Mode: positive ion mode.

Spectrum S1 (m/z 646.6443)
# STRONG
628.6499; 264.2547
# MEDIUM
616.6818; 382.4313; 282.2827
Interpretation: Reads as inorganic or metal-containing ion. (p = 0.80). RT = 65.8 min

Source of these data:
Organism or sample type: Mus musculus
Method: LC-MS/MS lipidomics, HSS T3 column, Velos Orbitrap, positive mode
Strain: C57BL/6J
Material: lung
Title: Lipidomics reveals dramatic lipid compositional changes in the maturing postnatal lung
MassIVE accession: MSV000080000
